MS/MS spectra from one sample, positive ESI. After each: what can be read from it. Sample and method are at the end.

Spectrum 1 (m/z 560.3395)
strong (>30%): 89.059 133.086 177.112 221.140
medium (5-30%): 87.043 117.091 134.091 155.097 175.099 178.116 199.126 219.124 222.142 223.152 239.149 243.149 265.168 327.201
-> Small ions: 89.059 C4H9O2+, 87.043 C4H7O2+. Possible markers: 89.059 (polyethylene glycol unit). Formula: undetermined. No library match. Elutes at 3.6 min.

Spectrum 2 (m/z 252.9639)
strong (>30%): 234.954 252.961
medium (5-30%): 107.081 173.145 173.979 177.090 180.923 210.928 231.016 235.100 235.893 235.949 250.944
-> Reads as inorganic or metal-containing ion. This scan alone may not settle the call. Elutes at 4.2 min.

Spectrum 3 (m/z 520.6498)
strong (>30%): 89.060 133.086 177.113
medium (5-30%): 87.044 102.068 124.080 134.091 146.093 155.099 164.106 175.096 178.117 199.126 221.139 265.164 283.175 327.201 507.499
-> Small ions: 89.060 C4H9O2+, 87.044 C4H7O2+. Possible markers: 89.060 (polyethylene glycol unit). Formula: undetermined. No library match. Elutes at 3.8 min.

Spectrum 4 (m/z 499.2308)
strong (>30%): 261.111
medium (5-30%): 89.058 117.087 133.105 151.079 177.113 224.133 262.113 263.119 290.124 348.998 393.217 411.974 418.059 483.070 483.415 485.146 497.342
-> Composition C26H36NaO8+; not identified further. This scan alone may not settle the call. Elutes at 4.1 min.
Peaks:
- 177.113: C8H17O4+

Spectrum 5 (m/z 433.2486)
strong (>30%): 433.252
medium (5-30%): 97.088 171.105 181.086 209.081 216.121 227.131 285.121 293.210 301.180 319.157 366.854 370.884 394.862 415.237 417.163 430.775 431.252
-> Losses from the precursor: H2O to 415.237. Formula: undetermined. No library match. Elutes at 4.3 min.

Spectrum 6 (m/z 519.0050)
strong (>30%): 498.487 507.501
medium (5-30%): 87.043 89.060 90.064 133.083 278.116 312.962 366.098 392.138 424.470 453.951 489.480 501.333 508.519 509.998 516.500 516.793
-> Small ions: 89.060 C4H9O2+, 87.043 C4H7O2+. Formula: undetermined. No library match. Elutes at 3.5 min.

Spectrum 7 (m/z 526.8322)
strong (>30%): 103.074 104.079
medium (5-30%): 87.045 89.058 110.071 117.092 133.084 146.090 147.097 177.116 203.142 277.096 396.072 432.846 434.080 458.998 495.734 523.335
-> Small ions: 89.058 C4H9O2+, 87.045 C4H7O2+. Possible markers: 89.058 (polyethylene glycol unit). Formula: undetermined. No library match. Elutes at 4.3 min.

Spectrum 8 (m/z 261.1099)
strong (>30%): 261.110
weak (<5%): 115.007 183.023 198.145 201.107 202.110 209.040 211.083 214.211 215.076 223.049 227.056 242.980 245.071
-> Best ion formula, uncertain: C13H18NaO4+. This scan alone may not settle the call. Elutes at 4.1 min.

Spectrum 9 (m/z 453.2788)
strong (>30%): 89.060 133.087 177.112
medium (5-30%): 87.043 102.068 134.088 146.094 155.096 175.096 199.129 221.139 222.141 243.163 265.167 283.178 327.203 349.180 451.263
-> Small ions: 89.060 C4H9O2+, 87.043 C4H7O2+. Possible markers: 89.060 (polyethylene glycol unit). Formula: undetermined. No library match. Elutes at 3.7 min.

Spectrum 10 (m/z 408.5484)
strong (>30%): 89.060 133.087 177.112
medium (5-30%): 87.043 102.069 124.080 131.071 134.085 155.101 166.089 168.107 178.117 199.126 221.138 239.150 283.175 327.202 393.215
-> Small ions: 89.060 C4H9O2+, 87.043 C4H7O2+. Possible markers: 89.060 (polyethylene glycol unit). Formula: undetermined. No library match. Elutes at 3.6 min.

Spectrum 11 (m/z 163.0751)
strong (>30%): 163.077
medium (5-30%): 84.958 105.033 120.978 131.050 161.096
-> Ion C10H11O2+, likely [M+H]+ of C10H10O2; structure open. Elutes at 4.1 min.

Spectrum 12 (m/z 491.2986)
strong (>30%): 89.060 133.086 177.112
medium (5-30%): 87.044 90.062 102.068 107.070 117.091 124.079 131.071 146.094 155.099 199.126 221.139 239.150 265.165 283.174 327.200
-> Small ions: 89.060 C4H9O2+, 87.044 C4H7O2+. Possible markers: 89.060 (polyethylene glycol unit). Formula: undetermined. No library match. Elutes at 3.8 min.

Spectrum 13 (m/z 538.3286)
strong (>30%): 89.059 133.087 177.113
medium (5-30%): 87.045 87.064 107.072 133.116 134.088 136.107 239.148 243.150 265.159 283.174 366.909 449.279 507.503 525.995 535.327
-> Small ions: 89.059 C4H9O2+, 87.045 C4H7O2+. Possible markers: 89.059 (polyethylene glycol unit). Formula: undetermined. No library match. Elutes at 3.5 min.

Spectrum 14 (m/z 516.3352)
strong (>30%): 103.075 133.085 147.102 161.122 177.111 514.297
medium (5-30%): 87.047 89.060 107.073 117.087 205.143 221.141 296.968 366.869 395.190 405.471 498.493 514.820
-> Small ions: 89.060 C4H9O2+. Possible markers: 89.060 (polyethylene glycol unit). Candidate ion formulas, none certain: C27H50NO6S+, score 0.16. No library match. Elutes at 4.3 min.

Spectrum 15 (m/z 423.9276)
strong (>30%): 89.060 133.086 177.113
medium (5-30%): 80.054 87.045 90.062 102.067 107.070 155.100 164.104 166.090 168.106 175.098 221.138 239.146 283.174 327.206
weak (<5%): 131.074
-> Small ions: 107.070 C4H11O3+, 89.060 C4H9O2+, 87.045 C4H7O2+. Possible markers: 89.060 (polyethylene glycol unit). Formula: undetermined. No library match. Elutes at 3.7 min.

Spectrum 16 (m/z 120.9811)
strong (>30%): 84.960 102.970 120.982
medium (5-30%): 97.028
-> Likely calcium adduct ion: CaCH5O4+. This scan alone may not settle the call. Elutes at 4.3 min.

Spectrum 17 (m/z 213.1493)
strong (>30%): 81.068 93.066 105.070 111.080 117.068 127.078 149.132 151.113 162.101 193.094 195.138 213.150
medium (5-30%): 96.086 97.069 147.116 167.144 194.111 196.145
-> Ion C12H21O3+, likely [M+H]+ of C12H20O3; structure open. Elutes at 4.2 min.
Peaks:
- 81.068: C6H9+
- 105.070: C8H9+
- 111.080: C7H11O+
- 147.116: C11H15+
- 149.132: C11H17+
- 151.113: C10H15O+
- 167.144: C11H19O+
- 195.138: C12H19O2+
- 213.150: precursor

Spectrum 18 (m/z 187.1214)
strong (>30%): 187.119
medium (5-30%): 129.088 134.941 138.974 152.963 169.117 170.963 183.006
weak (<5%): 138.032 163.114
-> Composition C10H16N2Na+; not identified further. Another ion of the same compound would help confirm this. Elutes at 4.3 min.

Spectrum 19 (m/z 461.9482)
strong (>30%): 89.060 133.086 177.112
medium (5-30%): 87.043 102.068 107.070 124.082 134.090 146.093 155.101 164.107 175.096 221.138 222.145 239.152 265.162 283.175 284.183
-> Small ions: 107.070 C4H11O3+, 89.060 C4H9O2+, 87.043 C4H7O2+. Possible markers: 89.060 (polyethylene glycol unit). Formula: undetermined. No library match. Elutes at 3.8 min.

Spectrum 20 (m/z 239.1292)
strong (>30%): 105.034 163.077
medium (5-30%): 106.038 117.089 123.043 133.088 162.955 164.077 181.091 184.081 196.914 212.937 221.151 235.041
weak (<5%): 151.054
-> Ion C13H19O4+, likely [M+H]+ of C13H18O4; structure open. Class: Benzene and substituted derivatives. This scan alone may not settle the call. Elutes at 4.1 min.
Peaks:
- 105.034: C7H5O+
- 123.043: C7H7O2+
- 133.088: C6H13O3+
- 163.077: C10H11O2+
Structure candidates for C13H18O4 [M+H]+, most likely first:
- 1-(2-hydroxypropoxy)propan-2-yl benzoate, CC(O)COCC(C)OC(=O)c1ccccc1 0.17
- 1-(1-hydroxypropan-2-yloxy)propan-2-yl benzoate, CC(CO)OCC(C)OC(=O)c1ccccc1 0.08
- 2-(2-hydroxypropoxy)propyl benzoate, CC(O)COC(C)COC(=O)c1ccccc1 0.08
- 3-(3-hydroxypropoxy)propyl benzoate, O=C(OCCCOCCCO)c1ccccc1 0.05
- 2-(1-hydroxypropan-2-yloxy)propyl benzoate, CC(CO)OC(C)COC(=O)c1ccccc1 0.04
- something else 0.58

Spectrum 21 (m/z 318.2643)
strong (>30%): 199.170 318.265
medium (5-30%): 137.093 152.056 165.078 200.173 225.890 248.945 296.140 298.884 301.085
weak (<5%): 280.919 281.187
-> Candidate ion formulas, none certain: C17H36NO4+, score 0.11. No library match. Elutes at 4.3 min.

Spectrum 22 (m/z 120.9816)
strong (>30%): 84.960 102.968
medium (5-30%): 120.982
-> Reads as inorganic or metal-containing ion. This scan alone may not settle the call. Elutes at 4.2 min.

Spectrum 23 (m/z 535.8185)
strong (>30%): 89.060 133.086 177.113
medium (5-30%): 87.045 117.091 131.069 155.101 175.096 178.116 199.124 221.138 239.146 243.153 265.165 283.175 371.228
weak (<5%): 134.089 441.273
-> Small ions: 89.060 C4H9O2+, 87.045 C4H7O2+. Possible markers: 89.060 (polyethylene glycol unit). Formula: undetermined. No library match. Elutes at 3.5 min.

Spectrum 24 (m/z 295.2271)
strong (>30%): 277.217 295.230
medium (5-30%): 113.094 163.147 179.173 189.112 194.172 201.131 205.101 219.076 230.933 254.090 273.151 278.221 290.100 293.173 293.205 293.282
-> Best ion formula, uncertain: C18H31O3+. Elutes at 4.2 min.

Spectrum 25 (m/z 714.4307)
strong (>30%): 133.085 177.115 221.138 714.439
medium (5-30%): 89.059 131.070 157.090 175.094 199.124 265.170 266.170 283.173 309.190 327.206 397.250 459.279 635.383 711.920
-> Small ions: 89.059 C4H9O2+. Possible markers: 89.059 (polyethylene glycol unit). Formula: undetermined. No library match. Elutes at 3.8 min.

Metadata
Source: Homo sapiens
Mass spectrometer: maXis
Sample: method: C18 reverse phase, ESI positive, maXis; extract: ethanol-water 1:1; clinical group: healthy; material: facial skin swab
Data set: Shiseido skin samples
